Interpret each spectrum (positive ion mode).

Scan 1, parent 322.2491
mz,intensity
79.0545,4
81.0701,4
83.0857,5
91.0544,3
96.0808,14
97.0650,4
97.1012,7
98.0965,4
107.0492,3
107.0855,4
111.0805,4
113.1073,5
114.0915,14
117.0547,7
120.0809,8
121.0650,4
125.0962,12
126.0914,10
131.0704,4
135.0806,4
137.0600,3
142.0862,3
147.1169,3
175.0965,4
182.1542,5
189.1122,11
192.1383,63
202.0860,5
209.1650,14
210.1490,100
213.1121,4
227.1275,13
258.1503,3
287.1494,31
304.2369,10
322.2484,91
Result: Low-mass fragments fit 126.0914 C7H12NO+, 125.0962 C8H13O+, 120.0809 C8H10N+, 117.0547 C5H9O3+, 114.0915 C6H12NO+, 97.1012 C7H13+, 96.0808 C6H10N+. Formula: undetermined. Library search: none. RT 374 s.

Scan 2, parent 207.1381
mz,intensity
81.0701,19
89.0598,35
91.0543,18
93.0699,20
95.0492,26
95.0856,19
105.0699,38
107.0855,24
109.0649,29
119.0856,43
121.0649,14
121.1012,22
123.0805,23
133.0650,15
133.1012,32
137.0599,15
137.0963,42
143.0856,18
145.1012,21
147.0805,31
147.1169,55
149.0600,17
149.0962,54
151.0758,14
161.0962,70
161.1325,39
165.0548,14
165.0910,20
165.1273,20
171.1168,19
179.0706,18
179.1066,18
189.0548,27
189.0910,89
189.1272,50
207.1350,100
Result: Precursor loses H2O to 189.1272, CH2O2 to 161.1325, C2H6O to 161.0962, C2H4O2 to 147.1169. Low-mass fragments fit 165.1273 C11H17O+, 165.0910 C10H13O2+, 161.1325 C12H17+, 151.0758 C9H11O2+, 149.0962 C10H13O+, 147.1169 C11H15+, 145.1012 C11H13+, 137.0963 C9H13O+, 137.0599 C8H9O2+, 133.1012 C10H13+, 123.0805 C8H11O+, 121.1012 C9H13+, 121.0649 C8H9O+, 119.0856 C9H11+, 109.0649 C7H9O+, 107.0855 C8H11+, 105.0699 C8H9+, 95.0856 C7H11+, 95.0492 C6H7O+, 93.0699 C7H9+, 91.0543 C7H7+, 89.0598 C4H9O2+, 81.0701 C6H9+. Commonly read as 91.0543 (benzyl or tropylium), 89.0598 (polyethylene glycol unit), though other structures fit. Formula: undetermined. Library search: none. RT 396 s.

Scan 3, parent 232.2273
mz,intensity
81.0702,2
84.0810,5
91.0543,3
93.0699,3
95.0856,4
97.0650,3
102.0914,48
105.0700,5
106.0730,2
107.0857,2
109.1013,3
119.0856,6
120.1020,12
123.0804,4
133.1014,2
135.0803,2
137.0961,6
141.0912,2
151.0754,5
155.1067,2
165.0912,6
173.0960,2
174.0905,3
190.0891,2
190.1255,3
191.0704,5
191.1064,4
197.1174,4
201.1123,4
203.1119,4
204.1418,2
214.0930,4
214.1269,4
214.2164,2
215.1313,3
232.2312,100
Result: Ranked ion formulas (unconfirmed): C13H30NO2+ (score 0.76, explains 48%). Top candidate: [M+H]+ of C13H29NO2. Under C13H30NO2+: peaks explained: 214.2164 C13H28NO+, 120.1020 C5H14NO2+, 109.1013 C8H13+, 107.0857 C8H11+, 102.0914 C5H12NO+, 97.0650 C6H9O+, 95.0856 C7H11+, 93.0699 C7H9+, 84.0810 C5H10N+, 81.0702 C6H9+. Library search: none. RT 413 s.

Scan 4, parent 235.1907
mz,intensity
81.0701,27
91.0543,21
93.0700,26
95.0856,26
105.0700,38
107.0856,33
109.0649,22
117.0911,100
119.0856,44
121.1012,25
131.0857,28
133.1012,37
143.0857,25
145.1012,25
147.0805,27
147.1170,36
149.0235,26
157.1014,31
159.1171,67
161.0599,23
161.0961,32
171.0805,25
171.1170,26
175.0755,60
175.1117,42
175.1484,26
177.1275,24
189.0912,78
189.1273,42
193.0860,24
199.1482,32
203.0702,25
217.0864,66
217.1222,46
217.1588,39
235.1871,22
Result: Low-mass fragments fit 117.0911 C6H13O2+. Formula: undetermined. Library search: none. RT 393 s.

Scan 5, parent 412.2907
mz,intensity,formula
79.0544,4,C6H7+
81.0701,15,C6H9+
83.0494,5,C5H7O+
87.0442,11,C4H7O2+
89.0598,31,C4H9O2+
93.0700,12,C7H9+
95.0493,4,
95.0857,9,C7H11+
97.0649,11,C6H9O+
97.1013,4,C7H13+
99.0442,8,C5H7O2+
101.0598,24,C5H9O2+
103.0754,6,C5H11O2+
107.0491,3,
107.0855,6,C8H11+
109.0648,4,C7H9O+
109.1013,3,
115.0755,18,C6H11O2+
117.0912,9,C6H13O2+
121.0649,4,
121.1013,23,C9H13+
123.0807,5,C8H11O+
131.1069,4,
133.0860,18,C6H13O3+
135.0805,4,
137.0597,4,
139.1118,44,C9H15O+
157.1224,6,C9H17O2+
167.1065,5,C10H15O2+
183.1381,100,C11H19O2+
201.1486,20,C11H21O3+
245.1750,15,
289.2010,10,
333.2282,4,
377.2540,33,C19H37O7+ (loss of H2O + NH3)
395.2663,5,
Result: C19H42NO8+; most likely C19H38O8 as [M+NH4]+. No structure assigned. (p = 0.75). RT 405 s.

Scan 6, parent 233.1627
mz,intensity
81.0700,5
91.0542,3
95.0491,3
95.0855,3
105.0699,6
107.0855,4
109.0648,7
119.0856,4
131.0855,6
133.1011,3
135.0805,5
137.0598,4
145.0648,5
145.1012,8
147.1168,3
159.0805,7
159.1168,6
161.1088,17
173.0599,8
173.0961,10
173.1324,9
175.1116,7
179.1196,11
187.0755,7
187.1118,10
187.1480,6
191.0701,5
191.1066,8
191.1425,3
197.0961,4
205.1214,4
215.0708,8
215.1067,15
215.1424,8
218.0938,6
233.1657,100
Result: Low-mass fragments fit 109.0648 C7H9O+, 107.0855 C8H11+, 95.0855 C7H11+, 95.0491 C6H7O+, 81.0700 C6H9+. Formula: undetermined. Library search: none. RT 415 s.

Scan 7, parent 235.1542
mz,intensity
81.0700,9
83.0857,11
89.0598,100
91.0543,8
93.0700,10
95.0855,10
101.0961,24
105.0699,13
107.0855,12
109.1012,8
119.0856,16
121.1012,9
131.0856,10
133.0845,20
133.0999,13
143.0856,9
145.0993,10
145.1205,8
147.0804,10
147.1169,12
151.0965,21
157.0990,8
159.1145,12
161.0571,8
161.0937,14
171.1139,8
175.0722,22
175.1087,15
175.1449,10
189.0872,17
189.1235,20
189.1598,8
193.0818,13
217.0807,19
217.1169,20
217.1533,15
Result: Tentative composition C11H23O5+. RT 414 s.

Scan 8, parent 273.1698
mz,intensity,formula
81.0700,5,C6H9+ (loss of C8H16O5)
91.0543,3,
93.0699,29,C7H9+ (loss of C7H16O5)
95.0856,6,C7H11+ (loss of C7H14O5)
105.0699,3,
107.0855,15,C8H11+ (loss of C6H14O5)
109.0648,2,
109.1012,3,
119.0855,4,C9H11+ (loss of C5H14O5)
121.0649,3,
121.1012,4,C9H13+ (loss of C5H12O5)
131.0856,5,C10H11+ (loss of C4H14O5)
133.1012,4,C10H13+ (loss of C4H12O5)
135.0804,38,C9H11O+ (loss of C5H14O4)
145.1012,3,
147.1169,6,C11H15+ (loss of C3H10O5)
149.0964,3,
149.1326,32,C11H17+ (loss of C3H8O5)
153.0910,63,C9H13O2+ (loss of C5H12O3)
157.1012,3,
163.0754,3,
163.1482,4,
173.1325,14,C13H17+ (loss of CH8O5)
175.1117,4,
191.1431,38,C13H19O+ (loss of CH6O4)
201.1276,2,
209.1536,100,C13H21O2+ (loss of CH2O2 + H2O)
213.0907,4,
219.1380,22,C14H19O2+ (loss of 3 H2O)
227.0716,3,
227.1068,5,
227.1428,3,
237.1484,11,C14H21O3+ (loss of 2 H2O)
255.0654,3,
255.1017,5,
255.1394,4,
Result: C14H25O5+; most likely C14H24O5 as [M+H]+. No structure assigned. (p = 0.85). RT 405 s.

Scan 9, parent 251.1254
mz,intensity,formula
81.0701,11,C6H9+ (loss of C6H11NaO4)
85.0650,7,C5H9O+ (loss of C7H11NaO3)
93.0700,10,C7H9+ (loss of C5H11NaO4)
95.0492,7,C6H7O+ (loss of C6H13NaO3)
95.0856,11,C7H11+ (loss of C5H9NaO4)
99.0442,9,C5H7O2+ (loss of C7H13NaO2)
105.0700,11,C8H9+ (loss of C4H11NaO4)
107.0856,13,C8H11+ (loss of C4H9NaO4)
109.0649,10,C7H9O+ (loss of C5H11NaO3)
109.1013,11,C8H13+ (loss of C4H7NaO4)
119.0856,10,C9H11+ (loss of C3H9NaO4)
121.1012,9,C9H13+ (loss of C3H7NaO4)
123.0805,12,C8H11O+ (loss of C4H9NaO3)
131.0856,9,C10H11+ (loss of C2H9NaO4)
133.1013,11,C10H13+ (loss of C2H7NaO4)
135.0804,8,C9H11O+ (loss of C3H9NaO3)
145.1012,12,C11H13+ (loss of CH7NaO4)
147.1169,12,C11H15+ (loss of CH5NaO4)
149.0963,16,C10H13O+ (loss of C2H7NaO3)
159.1171,8,C12H15+ (loss of H5NaO4)
163.1118,9,C11H15O+ (loss of CH5NaO3)
173.1326,14,
175.1119,12,C12H15O+ (loss of H5NaO3)
177.0910,6,C11H13O2+ (loss of CH7NaO2)
177.1275,9,C12H17O+ (loss of H3NaO3)
187.1120,6,
187.1483,9,
191.1066,10,C12H15O2+ (loss of H5NaO2)
191.1431,15,
193.1224,6,C12H17O2+ (loss of H3NaO2)
205.1219,10,
205.1583,8,
215.1432,12,
233.1177,15,
233.1534,34,
251.1257,100,C12H20NaO4+ (precursor)
Result: C12H20NaO4+; most likely C12H20O4 as [M+Na]+. No structure assigned. (p = 0.87). RT 416 s.

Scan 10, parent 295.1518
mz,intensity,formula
81.0701,5,C6H9+
93.0699,5,C7H9+
95.0493,3,C6H7O+
95.0855,5,C7H11+
97.0649,4,C6H9O+ (loss of C8H15NaO4)
99.0440,4,C5H7O2+ (loss of C9H17NaO3)
105.0699,4,C8H9+ (loss of C6H15NaO5)
107.0855,5,C8H11+ (loss of C6H13NaO5)
109.0650,4,C7H9O+ (loss of C7H15NaO4)
109.1013,3,C8H13+ (loss of C6H11NaO5)
111.0804,3,C7H11O+ (loss of C7H13NaO4)
119.0856,4,C9H11+ (loss of C5H13NaO5)
121.0648,3,C8H9O+ (loss of C6H15NaO4)
121.1012,4,C9H13+ (loss of C5H11NaO5)
123.0805,4,C8H11O+ (loss of C6H13NaO4)
125.0598,3,C7H9O2+ (loss of C7H15NaO3)
133.1012,4,C10H13+ (loss of C4H11NaO5)
135.0805,3,C9H11O+ (loss of C5H13NaO4)
137.0592,3,C8H9O2+ (loss of C6H15NaO3)
137.0963,3,C9H13O+ (loss of C5H11NaO4)
147.1169,3,C11H15+ (loss of C3H9NaO5)
151.0756,3,C9H11O2+ (loss of C5H13NaO3)
157.0497,12,C7H9O4+ (loss of C7H15NaO)
158.0531,16,
181.0840,8,C8H14NaO3+ (loss of C6H10O2)
204.0950,3,
209.1171,4,C12H17O3+ (loss of C2H7NaO2)
217.1228,3,C14H17O2+ (loss of H7NaO3)
221.0446,7,
231.1381,4,
235.1324,3,C14H19O3+ (loss of H5NaO2)
259.1337,3,
259.1700,5,
277.1433,6,
277.1801,7,
295.1519,100,C14H24NaO5+ (precursor)
Result: Composition C14H24NaO5+; not identified further. Another ion of the same compound would help confirm this. (p = 0.98). RT 406 s.

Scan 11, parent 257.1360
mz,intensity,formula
81.0701,10,C6H9+ (loss of C5H13NaO5)
83.0858,3,C6H11+ (loss of C5H11NaO5)
85.0649,8,C5H9O+ (loss of C6H13NaO4)
91.0543,4,C7H7+ (loss of C4H15NaO5)
93.0700,16,C7H9+ (loss of C4H13NaO5)
95.0856,11,C7H11+ (loss of C4H11NaO5)
97.0649,4,C6H9O+ (loss of C5H13NaO4)
99.0805,3,C6H11O+ (loss of C5H11NaO4)
105.0700,5,C8H9+ (loss of C3H13NaO5)
107.0856,6,C8H11+ (loss of C3H11NaO5)
109.0648,3,C7H9O+ (loss of C4H13NaO4)
109.1013,7,C8H13+ (loss of C3H9NaO5)
111.0805,4,C7H11O+ (loss of C4H11NaO4)
119.0856,7,C9H11+ (loss of C2H11NaO5)
121.1012,6,C9H13+ (loss of C2H9NaO5)
123.0805,4,C8H11O+ (loss of C3H11NaO4)
123.1166,3,C9H15+ (loss of C2H7NaO5)
133.1012,5,C10H13+ (loss of CH9NaO5)
135.1167,5,C10H15+ (loss of CH7NaO5)
137.0964,5,C9H13O+ (loss of C2H9NaO4)
147.1171,4,
161.1326,5,
175.1483,11,
183.0803,4,
185.1325,3,
193.1588,10,
197.0962,3,
203.1433,4,
211.0755,9,
211.1123,4,
221.1537,10,
239.0704,9,
239.1073,6,
239.1639,7,
240.1960,11,
257.1361,100,C11H22NaO5+ (precursor)
Result: Tentative composition C11H22NaO5+. Another ion of the same compound would help confirm this. (p = 0.81). RT 414 s.

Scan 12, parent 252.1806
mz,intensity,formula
81.0701,6,C6H9+ (loss of C5H17NO5)
83.0858,9,C6H11+ (loss of C5H15NO5)
89.0598,100,C4H9O2+ (loss of C7H17NO3)
93.0701,4,C7H9+ (loss of C4H17NO5)
95.0857,4,
96.0444,12,
101.0962,27,C6H13O+ (loss of C5H13NO4)
103.0755,6,C5H11O2+ (loss of C6H15NO3)
105.0700,4,C8H9+ (loss of C3H17NO5)
107.0702,4,
107.0856,5,C8H11+ (loss of C3H15NO5)
109.0650,4,
109.1012,5,C8H13+ (loss of C3H13NO5)
113.1074,8,
115.1117,4,C7H15O+ (loss of C4H11NO4)
125.0961,4,C8H13O+ (loss of C3H13NO4)
133.0860,36,C6H13O3+ (loss of C5H13NO2)
145.1224,26,C8H17O2+ (loss of C3H9NO3)
151.0966,52,C6H15O4+ (loss of C5H11NO)
159.1381,6,C9H19O2+ (loss of C2H7NO3)
161.0831,4,
179.0925,4,
192.1482,4,
207.1593,67,C10H23O4+ (loss of CH3NO)
211.1804,8,
216.1472,4,
217.1263,4,
224.1769,7,
234.0948,3,
234.1273,5,
234.1593,12,
234.1897,6,
235.1357,9,
235.1583,25,
235.1948,4,
252.1792,90,C11H26NO5+ (precursor)
Result: Tentatively 2-[2-(2-butoxyethoxy)ethoxy]ethyl formate, CCCCOCCOCCOCCOC=O or a related isomer (C11H22O5, [M+NH4]+). (p = 0.51). RT 416 s.
Structure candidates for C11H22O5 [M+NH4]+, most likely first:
- 2-[2-(2-butoxyethoxy)ethoxy]ethyl formate, CCCCOCCOCCOCCOC=O: 0.42
- not listed: 0.58

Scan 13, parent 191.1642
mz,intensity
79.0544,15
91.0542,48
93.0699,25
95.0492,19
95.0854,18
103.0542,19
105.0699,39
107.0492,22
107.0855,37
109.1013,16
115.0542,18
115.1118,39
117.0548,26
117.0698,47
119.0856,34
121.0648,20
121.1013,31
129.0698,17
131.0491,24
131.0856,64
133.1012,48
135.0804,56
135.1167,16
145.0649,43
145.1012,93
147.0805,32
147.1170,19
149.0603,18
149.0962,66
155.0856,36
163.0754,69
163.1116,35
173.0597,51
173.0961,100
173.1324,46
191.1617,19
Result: C10H23O3+; most likely C10H22O3 as [M+H]+. No structure assigned. RT 411 s.

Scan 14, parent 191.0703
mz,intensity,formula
79.0544,1,C6H7+ (loss of C5H4O3)
81.0701,1,
91.0542,3,C7H7+ (loss of C4H4O3)
93.0699,1,C7H9+ (loss of C4H2O3)
95.0491,1,C6H7O+ (loss of C5H4O2)
105.0699,3,C8H9+ (loss of C3H2O3)
107.0491,1,C7H7O+ (loss of C4H4O2)
107.0855,3,C8H11+ (loss of C3O3)
109.0648,1,C7H9O+ (loss of C4H2O2)
115.0542,1,C9H7+ (loss of C2H4O3)
117.0698,4,C9H9+ (loss of C2H2O3)
119.0855,2,C9H11+ (loss of C2O3)
121.0648,1,C8H9O+ (loss of C3H2O2)
121.1012,2,
129.0700,1,C10H9+ (loss of CH2O3)
131.0491,1,C9H7O+ (loss of C2H4O2)
131.0855,5,
133.1012,4,
135.0804,4,C9H11O+ (loss of C2O2)
135.1166,1,
145.0647,6,C10H9O+ (loss of CH2O2)
145.1012,11,
147.0804,2,C10H11O+ (loss of CO2)
147.1167,2,
149.0598,1,C9H9O2+ (loss of C2H2O)
149.0962,2,
149.1324,1,
161.0598,1,C10H9O2+ (loss of CH2O)
161.0959,1,
163.0392,1,C9H7O3+ (loss of C2H4)
163.0754,10,C10H11O2+ (loss of CO)
163.1117,4,
173.0596,10,C11H9O2+ (loss of H2O)
173.0960,11,
173.1321,2,
191.0702,100,C11H11O3+ (precursor)
Result: Tentative composition C11H11O3+. (p = 0.82). RT 375 s.

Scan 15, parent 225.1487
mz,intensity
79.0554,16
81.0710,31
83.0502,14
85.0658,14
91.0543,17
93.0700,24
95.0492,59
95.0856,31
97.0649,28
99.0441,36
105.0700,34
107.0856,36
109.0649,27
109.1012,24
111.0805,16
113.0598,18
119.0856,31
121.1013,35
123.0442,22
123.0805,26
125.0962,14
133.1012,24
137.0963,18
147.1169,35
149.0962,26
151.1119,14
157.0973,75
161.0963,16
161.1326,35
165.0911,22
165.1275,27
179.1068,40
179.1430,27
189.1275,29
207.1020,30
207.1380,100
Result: Precursor loses H2O to 207.1380, 2 H2O to 189.1275, C2H6O to 179.1068, CH2O2 + H2O to 161.1326. Low-mass fragments fit 165.1275 C11H17O+, 165.0911 C10H13O2+, 161.1326 C12H17+, 157.0973 C7H13N2O2+, 151.1119 C10H15O+, 149.0962 C10H13O+, 147.1169 C11H15+, 137.0963 C9H13O+, 133.1012 C10H13+, 125.0962 C8H13O+, 123.0805 C8H11O+, 123.0442 C7H7O2+, 121.1013 C9H13+, 119.0856 C9H11+, 113.0598 C6H9O2+, 111.0805 C7H11O+, 109.1012 C8H13+, 109.0649 C7H9O+, 107.0856 C8H11+, 105.0700 C8H9+, 99.0441 C5H7O2+, 97.0649 C6H9O+, 95.0856 C7H11+, 95.0492 C6H7O+, 93.0700 C7H9+, 91.0543 C7H7+. Commonly read as 91.0543 (benzyl or tropylium), though other structures fit. Formula: undetermined. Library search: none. RT 396 s.

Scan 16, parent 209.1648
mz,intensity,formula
79.0544,3,
81.0700,9,C6H9+ (loss of C6H12N2O)
82.0652,4,C5H8N+ (loss of C7H13NO)
83.0492,12,C5H7O+ (loss of C7H14N2)
91.0542,4,C7H7+ (loss of C5H14N2O)
93.0699,10,C7H9+ (loss of C5H12N2O)
95.0491,3,
95.0855,7,C7H11+ (loss of C5H10N2O)
97.0648,3,
100.1120,87,C6H14N+ (loss of C6H7NO)
105.0699,7,C8H9+ (loss of C4H12N2O)
107.0855,13,C8H11+ (loss of C4H10N2O)
109.0648,6,C7H9O+ (loss of C5H12N2)
109.1012,19,C8H13+ (loss of C4H8N2O)
119.0855,6,C9H11+ (loss of C3H10N2O)
121.0648,4,C8H9O+ (loss of C4H12N2)
121.1012,19,C9H13+ (loss of C3H8N2O)
123.0805,3,
131.0855,8,C10H11+ (loss of C2H10N2O)
133.1011,21,C10H13+ (loss of C2H8N2O)
135.0804,9,C9H11O+ (loss of C3H10N2)
135.1167,5,C10H15+ (loss of C2H6N2O)
137.0961,11,C9H13O+ (loss of C3H8N2)
145.1011,6,C11H13+ (loss of CH8N2O)
147.1168,7,C11H15+ (loss of CH6N2O)
149.0961,8,C10H13O+ (loss of C2H8N2)
149.1324,8,C11H17+ (loss of CH4N2O)
151.1120,5,C10H15O+ (loss of C2H6N2)
163.1116,9,C11H15O+ (loss of CH6N2)
163.1482,3,
167.0701,4,
173.1324,8,
191.0702,8,
191.1066,9,
191.1425,10,
209.1658,100,C12H21N2O+ (precursor)
Result: C12H21N2O+; most likely C12H20N2O as [M+H]+. No structure assigned. (p = 0.90). RT 377 s.

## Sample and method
Source given for the study: environmental samples
Mass spectrometer: Q Exactive
Material: aerosol filter extract
Study: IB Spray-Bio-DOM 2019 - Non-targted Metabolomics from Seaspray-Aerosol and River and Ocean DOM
